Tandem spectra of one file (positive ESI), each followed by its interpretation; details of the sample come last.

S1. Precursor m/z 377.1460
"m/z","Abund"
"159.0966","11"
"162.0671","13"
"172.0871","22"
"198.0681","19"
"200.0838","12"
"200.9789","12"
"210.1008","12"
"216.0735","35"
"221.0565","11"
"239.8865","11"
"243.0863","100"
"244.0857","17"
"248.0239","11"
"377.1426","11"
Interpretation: Tentatively Riboflavin, Cc1cc2nc3c(=O)[nH]c(=O)nc-3n(CC(O)C(O)C(O)CO)c2cc1C (C17H20N4O6, [M+H]+). Estimated probability 0.56. Observed at 199 s.
Peak formulas, by exact mass: 377.1426 C17H21N4O6+ (precursor); 244.0857 C16H10N3+ (CH11NO6 lost); 221.0565 C10H9N2O4+ (C7H12N2O2 lost); 216.0735 C8H12N2O5+•; 210.1008 C10H14N2O3+•; 200.0838 C13H12O2+•; 198.0681 C13H10O2+•; 172.0871 C10H10N3+
Ranked candidates for C17H20N4O6 [M+H]+: Riboflavin, Cc1cc2nc3c(=O)[nH]c(=O)nc-3n(CC(O)C(O)C(O)CO)c2cc1C 0.56; Cc1ccc2c(nc3c(=O)[nH]c(=O)nc-3n2CC(O)C(O)C(O)CO)c1C 0.09; Cc1cc2nc3[nH]c(=O)n(CC(O)C(O)C(O)CO)c(=O)c3nc2cc1C 0.04; Cc1cc2nc3c(=O)n(O)c(=O)nc-3n(CC(O)C(O)CCO)c2cc1C (in silico) 0.03; something else 0.28

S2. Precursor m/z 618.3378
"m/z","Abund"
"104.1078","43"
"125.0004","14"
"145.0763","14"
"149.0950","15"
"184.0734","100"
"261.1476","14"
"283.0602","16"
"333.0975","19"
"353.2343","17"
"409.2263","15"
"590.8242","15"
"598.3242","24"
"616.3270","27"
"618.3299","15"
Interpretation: Tentative composition C30H53NO10P+. Observed at 277 s.

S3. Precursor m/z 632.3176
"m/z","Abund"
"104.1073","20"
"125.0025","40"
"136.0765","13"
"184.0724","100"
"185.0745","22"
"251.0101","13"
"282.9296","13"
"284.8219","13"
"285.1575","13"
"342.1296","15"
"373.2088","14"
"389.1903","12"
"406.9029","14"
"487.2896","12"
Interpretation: Tentative composition C30H51NO11P+. Estimated probability 0.56. Observed at 289 s.
Peak formulas, by exact mass: 285.1575 C14H23NO5+•; 251.0101 C11H8O5P+; 136.0765 C8H10NO+; 104.1073 C5H14NO+

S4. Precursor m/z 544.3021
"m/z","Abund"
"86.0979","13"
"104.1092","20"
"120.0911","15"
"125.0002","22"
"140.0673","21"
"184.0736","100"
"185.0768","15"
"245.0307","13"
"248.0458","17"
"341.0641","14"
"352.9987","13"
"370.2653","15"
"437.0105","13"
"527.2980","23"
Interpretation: Ranked ion formulas (unconfirmed): C29H42N3O7+ (67% of fragment height). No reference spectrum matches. Observed at 312 s.

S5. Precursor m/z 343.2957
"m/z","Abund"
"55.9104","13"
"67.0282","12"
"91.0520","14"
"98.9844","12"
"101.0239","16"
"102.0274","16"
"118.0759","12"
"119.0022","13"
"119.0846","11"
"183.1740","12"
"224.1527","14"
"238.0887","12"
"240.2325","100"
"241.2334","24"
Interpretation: Tentative composition C19H39N2O3+. Some main peaks are unassigned, so the spectrum may be mixed. Observed at 330 s.

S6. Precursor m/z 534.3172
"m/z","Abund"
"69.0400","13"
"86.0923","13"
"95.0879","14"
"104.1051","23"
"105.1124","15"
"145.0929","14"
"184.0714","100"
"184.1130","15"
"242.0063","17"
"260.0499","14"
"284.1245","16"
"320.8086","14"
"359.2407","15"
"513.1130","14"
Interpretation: Tentative composition C26H49NO8P+. Observed at 346 s.

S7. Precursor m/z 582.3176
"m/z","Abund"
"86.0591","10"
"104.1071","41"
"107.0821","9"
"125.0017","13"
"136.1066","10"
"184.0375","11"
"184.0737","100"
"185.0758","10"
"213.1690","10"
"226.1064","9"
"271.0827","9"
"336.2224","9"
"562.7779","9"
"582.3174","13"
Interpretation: Tentative composition C30H49NO8P+. Likely class: Glycerophospholipids. Estimated probability 0.87. Observed at 375 s.
Peak formulas, by exact mass: 582.3174 C30H49NO8P+ (precursor); 226.1064 C11H16NO4+; 184.0375 C4H11NO5P+; 104.1071 C5H14NO+; 86.0591 C4H8NO+

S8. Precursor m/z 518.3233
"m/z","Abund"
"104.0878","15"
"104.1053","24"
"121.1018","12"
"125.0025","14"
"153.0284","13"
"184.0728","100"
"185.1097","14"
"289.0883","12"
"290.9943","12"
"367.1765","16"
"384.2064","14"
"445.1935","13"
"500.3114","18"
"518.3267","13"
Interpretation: Ion C26H49NO7P+, likely [M+H]+ of C26H48NO7P; structure open. Likely class: Glycerophospholipids. Estimated probability 0.78. Observed at 378 s.
Peak formulas, by exact mass: 518.3267 C26H49NO7P+ (precursor); 500.3114 C26H47NO6P+ (H2O lost); 384.2064 C20H33O5P+•; 121.1018 C9H13+

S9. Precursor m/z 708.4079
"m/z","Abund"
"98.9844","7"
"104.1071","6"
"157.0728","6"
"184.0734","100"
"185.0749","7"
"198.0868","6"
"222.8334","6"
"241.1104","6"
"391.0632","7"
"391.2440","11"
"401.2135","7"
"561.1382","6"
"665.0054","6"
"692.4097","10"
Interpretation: Fragments with one fitting formula: 104.1071 C5H14NO+. Formula: undetermined. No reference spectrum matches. Observed at 400 s.

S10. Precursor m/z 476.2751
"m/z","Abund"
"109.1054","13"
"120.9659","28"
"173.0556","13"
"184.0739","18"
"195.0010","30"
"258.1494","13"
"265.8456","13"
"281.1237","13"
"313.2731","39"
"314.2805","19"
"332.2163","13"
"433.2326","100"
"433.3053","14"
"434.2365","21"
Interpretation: Likely the lipid LPE 16:0 (C21H44NO7P, [M+Na]+). Observed at 406 s.

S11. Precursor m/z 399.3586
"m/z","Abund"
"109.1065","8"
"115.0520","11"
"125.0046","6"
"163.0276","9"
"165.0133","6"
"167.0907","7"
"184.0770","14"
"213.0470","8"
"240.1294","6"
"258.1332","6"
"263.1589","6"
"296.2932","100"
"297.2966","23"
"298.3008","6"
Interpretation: Tentative composition C23H47N2O3+. Likely class: Carboxylic acids and derivatives. Estimated probability 0.65. Observed at 408 s.
Peak formulas, by exact mass: 296.2932 C19H38NO+ (C4H9NO2 lost)
Ranked candidates for C23H46N2O3 [M+H]+: pendecamaine, CCCCCCCCCCCCCCCC(=O)NCCC[N+](C)(C)CC(=O)[O-] 0.50; something else 0.50

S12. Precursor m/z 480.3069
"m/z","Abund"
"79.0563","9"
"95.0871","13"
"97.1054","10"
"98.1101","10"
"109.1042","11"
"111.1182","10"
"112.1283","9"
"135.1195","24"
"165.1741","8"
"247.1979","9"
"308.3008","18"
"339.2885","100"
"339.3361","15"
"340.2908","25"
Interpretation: Ion formula C23H47NO7P+; adduct and structure open. Observed at 409 s.

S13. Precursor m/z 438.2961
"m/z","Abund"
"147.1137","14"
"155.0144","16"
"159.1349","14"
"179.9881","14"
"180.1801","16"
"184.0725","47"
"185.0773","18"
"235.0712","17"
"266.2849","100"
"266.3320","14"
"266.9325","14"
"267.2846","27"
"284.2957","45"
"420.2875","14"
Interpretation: Ion formula C21H45NO6P+; adduct and structure open. A better scan would help confirm this. Observed at 414 s.

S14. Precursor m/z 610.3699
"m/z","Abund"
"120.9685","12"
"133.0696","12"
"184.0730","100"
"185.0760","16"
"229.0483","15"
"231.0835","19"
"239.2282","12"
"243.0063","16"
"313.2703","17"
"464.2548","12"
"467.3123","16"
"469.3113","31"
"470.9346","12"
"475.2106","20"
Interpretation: Tentative composition C29H57NO10P+. Observed at 415 s.

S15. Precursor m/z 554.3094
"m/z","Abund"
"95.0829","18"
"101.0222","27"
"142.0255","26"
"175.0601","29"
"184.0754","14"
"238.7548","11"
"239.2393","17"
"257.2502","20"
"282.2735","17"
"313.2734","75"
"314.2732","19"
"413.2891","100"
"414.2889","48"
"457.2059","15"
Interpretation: Tentative composition C25H49NO10P+. Likely class: Glycerophospholipids. Estimated probability 0.75. Observed at 416 s.
Peak formulas, by exact mass: 413.2891 C23H41O6+ (C2H8NO4P lost); 313.2734 C19H37O3+; 175.0601 C7H11O5+; 142.0255 C2H9NO4P+

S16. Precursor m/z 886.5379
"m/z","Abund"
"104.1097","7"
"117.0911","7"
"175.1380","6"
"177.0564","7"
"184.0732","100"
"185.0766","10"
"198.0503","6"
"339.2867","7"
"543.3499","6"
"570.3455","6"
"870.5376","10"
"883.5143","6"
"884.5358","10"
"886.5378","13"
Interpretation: Tentative composition C46H81NO13P+. A better scan would help confirm this. Estimated probability 0.62. Observed at 427 s.
Peak formulas, by exact mass: 543.3499 C29H51O9+; 117.0911 C6H13O2+

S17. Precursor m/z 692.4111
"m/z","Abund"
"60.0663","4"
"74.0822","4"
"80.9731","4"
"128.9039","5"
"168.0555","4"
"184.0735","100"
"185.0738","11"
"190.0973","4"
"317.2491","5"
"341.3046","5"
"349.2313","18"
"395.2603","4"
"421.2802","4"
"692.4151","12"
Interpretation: Likely the lipid PC 26:3;O3 (C34H62NO11P, [M+H]+). A better scan would help confirm this. Estimated probability 0.73. Observed at 438 s.
Peak formulas, by exact mass: 692.4151 C34H63NO11P+ (precursor); 421.2802 C21H41O8+; 341.3046 C21H41O3+; 317.2491 C21H33O2+; 80.9731 H2O3P+

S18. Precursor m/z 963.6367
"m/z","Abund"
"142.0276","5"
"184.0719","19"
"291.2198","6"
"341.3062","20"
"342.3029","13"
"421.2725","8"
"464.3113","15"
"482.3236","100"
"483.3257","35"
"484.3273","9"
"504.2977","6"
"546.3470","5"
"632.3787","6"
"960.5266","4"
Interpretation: Tentative composition C46H97N2O14P2+. A better scan would help confirm this. Estimated probability 0.72. Observed at 443 s.
Peak formulas, by exact mass: 464.3113 C23H47NO6P+

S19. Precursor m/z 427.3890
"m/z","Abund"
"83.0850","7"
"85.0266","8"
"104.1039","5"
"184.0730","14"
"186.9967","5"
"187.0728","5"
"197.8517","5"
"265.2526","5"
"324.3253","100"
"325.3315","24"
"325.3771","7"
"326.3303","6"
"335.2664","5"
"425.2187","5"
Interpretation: Ion C25H51N2O3+, likely [M+H]+ of C25H50N2O3; structure open. Estimated probability 0.81. Observed at 448 s.
Peak formulas, by exact mass: 324.3253 C21H42NO+ (C4H9NO2 lost); 265.2526 C18H33O+ (C7H18N2O2 lost); 83.0850 C6H11+
Ranked candidates for C25H50N2O3 [M+H]+: carboxymethyl-dimethyl-[3-(octadecanoylamino)propyl]azanium, CCCCCCCCCCCCCCCCCC(=O)NCCC[N+](C)(C)CC(=O)[O-] 0.38; CC(C)CCCCCCCCCCCCCCC(=O)NCCC[N+](C)(C)CC(=O)[O-] 0.07; something else 0.55

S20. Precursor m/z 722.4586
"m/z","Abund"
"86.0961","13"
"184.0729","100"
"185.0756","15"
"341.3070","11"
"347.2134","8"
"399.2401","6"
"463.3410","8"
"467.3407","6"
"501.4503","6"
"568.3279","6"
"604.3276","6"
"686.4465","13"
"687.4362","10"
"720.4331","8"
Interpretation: Tentative composition C36H69NO11P+. Estimated probability 0.75. Observed at 455 s.
Peak formulas, by exact mass: 568.3279 C26H51NO10P+ (C10H18O lost); 501.4503 C30H61O5+; 463.3410 C28H47O5+; 399.2401 C21H35O7+; 86.0961 C5H12N+

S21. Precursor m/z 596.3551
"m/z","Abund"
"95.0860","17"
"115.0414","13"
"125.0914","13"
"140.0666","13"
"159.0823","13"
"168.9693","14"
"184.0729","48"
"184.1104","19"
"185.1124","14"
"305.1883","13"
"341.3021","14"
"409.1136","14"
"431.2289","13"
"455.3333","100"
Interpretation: Ion formula C28H55NO10P+; adduct and structure open. A better scan would help confirm this. Observed at 458 s.

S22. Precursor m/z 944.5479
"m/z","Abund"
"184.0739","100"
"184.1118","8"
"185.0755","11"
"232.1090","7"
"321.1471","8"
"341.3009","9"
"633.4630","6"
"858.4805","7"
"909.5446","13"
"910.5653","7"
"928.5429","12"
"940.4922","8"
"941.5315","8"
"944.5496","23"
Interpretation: Tentative composition C48H83NO15P+. This ion alone may not settle the call. Estimated probability 0.57. Observed at 464 s.
Peak formulas, by exact mass: 944.5496 C48H83NO15P+ (precursor); 858.4805 C43H73NO14P+ (C5H10O lost); 633.4630 C38H66O5P+; 232.1090 C10H19NO3P+; 184.1118 C13H14N+

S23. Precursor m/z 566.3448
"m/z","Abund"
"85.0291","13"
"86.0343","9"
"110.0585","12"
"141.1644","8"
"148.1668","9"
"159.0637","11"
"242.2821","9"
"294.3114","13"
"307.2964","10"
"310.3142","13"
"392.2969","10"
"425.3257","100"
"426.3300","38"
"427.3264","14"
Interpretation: Mass differences fit C2H8NO4P to 425.3257. Fragments with one fitting formula: 141.1644 C10H21+, 85.0291 C4H5O2+. Formula: undetermined. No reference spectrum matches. Observed at 468 s.

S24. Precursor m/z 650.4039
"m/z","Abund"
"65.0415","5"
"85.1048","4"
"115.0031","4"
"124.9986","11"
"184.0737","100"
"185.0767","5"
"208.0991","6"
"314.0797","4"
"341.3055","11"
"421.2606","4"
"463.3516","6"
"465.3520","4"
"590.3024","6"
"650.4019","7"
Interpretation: Tentative composition C32H61NO10P+. Estimated probability 0.57. Observed at 469 s.
Peak formulas, by exact mass: 650.4019 C32H61NO10P+ (precursor); 341.3055 C21H41O3+; 115.0031 C4H3O4+

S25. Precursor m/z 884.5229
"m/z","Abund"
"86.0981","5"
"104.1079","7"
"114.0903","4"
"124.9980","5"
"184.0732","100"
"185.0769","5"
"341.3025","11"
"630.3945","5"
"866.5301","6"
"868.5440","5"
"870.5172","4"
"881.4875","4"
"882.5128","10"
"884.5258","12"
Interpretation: Tentative composition C46H79NO13P+. A better scan would help confirm this. Estimated probability 0.75. Observed at 471 s.
Peak formulas, by exact mass: 884.5258 C46H79NO13P+ (precursor); 870.5172 C45H77NO13P+ (CH2 lost); 104.1079 C5H14NO+

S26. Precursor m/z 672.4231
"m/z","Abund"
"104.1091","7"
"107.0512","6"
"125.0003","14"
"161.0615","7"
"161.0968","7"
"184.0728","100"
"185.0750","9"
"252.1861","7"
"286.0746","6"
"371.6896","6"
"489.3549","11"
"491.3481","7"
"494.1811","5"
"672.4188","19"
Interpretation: Tentative composition C35H63NO9P+. Estimated probability 0.63. Observed at 475 s.
Peak formulas, by exact mass: 672.4188 C35H63NO9P+ (precursor); 491.3481 C26H52O6P+ (C9H11NO3 lost); 489.3549 C30H49O5+ (C5H14NO4P lost); 161.0968 C11H13O+; 125.0003 C2H6O4P+

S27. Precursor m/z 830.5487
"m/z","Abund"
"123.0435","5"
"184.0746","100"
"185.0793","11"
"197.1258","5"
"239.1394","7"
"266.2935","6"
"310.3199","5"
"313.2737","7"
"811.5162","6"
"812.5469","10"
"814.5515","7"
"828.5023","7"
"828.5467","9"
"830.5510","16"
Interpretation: Tentative composition C44H81NO11P+. A better scan would help confirm this. Estimated probability 0.89. Observed at 484 s.
Peak formulas, by exact mass: 812.5469 C44H79NO10P+ (H2O lost); 313.2737 C19H37O3+; 239.1394 C10H24O4P+; 123.0435 C7H7O2+

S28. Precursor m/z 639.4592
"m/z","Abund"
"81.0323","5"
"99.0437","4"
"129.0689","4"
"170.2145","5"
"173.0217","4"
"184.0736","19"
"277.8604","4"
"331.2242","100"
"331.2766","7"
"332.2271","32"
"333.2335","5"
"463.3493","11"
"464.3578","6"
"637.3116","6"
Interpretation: Tentative composition C38H64NaO6+. Estimated probability 0.81. Observed at 493 s.
Peak formulas, by exact mass: 331.2242 C19H32NaO3+; 173.0217 C8H6NaO3+; 129.0689 C10H9+; 99.0437 C5H7O2+

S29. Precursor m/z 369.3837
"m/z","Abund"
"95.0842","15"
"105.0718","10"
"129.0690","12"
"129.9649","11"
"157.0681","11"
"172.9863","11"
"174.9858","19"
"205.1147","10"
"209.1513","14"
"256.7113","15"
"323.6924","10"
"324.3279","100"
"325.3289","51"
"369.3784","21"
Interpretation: Tentative composition C23H49N2O+. Observed at 496 s.

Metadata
Species: Mus musculus
Mass spectrometer: maXis
Preparation in this study: Tissue and swab extracts in ethanol-water (9:1) or methanol-water (1:1) with sulfa drug internal standards; reverse phase C18 LC-MS, ESI positive, maXis impact HD QTOF.
Extract: ethanol-water (9:1)
Method: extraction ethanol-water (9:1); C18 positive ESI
Health: healthy
Genotype: specific pathogen free
Sex: female
Title: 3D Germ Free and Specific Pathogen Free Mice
